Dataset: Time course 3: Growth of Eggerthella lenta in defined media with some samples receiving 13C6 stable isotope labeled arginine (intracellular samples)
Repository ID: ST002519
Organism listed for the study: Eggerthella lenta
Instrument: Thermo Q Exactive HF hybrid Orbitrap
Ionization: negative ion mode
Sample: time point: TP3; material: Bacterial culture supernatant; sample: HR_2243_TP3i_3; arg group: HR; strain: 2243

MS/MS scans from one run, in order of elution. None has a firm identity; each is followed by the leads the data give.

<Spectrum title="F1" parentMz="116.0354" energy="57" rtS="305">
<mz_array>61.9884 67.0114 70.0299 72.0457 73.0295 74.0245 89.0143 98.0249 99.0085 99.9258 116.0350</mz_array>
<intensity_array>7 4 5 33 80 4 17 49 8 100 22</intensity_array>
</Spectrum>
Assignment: The ion is C4H6NO3-.
Fragment ions: 70.0299 C3H4NO- (loss of CH2O2); 72.0457 C3H6NO- (loss of CO2); 73.0295 C3H5O2- (loss of HNCO); 98.0249 C4H4NO2- (loss of H2O); 99.0085 C4H3O3- (loss of NH3); 116.0350 precursor

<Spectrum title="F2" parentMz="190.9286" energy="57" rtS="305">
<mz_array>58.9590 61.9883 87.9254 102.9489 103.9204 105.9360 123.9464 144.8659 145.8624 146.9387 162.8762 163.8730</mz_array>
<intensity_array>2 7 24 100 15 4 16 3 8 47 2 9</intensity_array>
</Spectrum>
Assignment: Likely inorganic or metal-containing ion.

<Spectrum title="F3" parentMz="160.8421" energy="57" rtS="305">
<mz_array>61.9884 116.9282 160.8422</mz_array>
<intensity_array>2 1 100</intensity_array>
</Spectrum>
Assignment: Likely inorganic or metal-containing ion. A better scan would help confirm this.

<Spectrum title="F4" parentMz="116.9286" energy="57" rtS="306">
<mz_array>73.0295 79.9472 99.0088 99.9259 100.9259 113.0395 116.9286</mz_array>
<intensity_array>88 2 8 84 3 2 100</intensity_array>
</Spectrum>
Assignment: No annotation. The spectrum may be mixed.

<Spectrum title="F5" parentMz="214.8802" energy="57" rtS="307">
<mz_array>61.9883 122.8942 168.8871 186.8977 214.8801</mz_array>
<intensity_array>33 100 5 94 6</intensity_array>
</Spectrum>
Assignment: Likely inorganic or metal-containing ion.

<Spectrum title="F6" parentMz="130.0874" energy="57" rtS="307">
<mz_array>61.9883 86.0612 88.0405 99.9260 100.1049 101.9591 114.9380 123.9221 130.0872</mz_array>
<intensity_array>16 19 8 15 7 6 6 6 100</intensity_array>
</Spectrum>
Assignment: The ion is C6H12NO2-.

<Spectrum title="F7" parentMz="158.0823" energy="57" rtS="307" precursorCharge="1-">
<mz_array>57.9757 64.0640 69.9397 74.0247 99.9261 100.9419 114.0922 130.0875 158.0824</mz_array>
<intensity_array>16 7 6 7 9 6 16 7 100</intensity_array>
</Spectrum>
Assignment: Likely formula C7H13NO3 ([M-H]-, ion C7H12NO3-).

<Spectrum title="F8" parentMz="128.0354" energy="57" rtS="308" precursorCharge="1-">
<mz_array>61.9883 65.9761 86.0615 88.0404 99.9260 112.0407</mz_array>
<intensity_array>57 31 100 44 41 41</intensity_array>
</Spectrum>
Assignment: Ion formula probably C5H6NO3-. Much of the strong signal is not assigned to this ion.
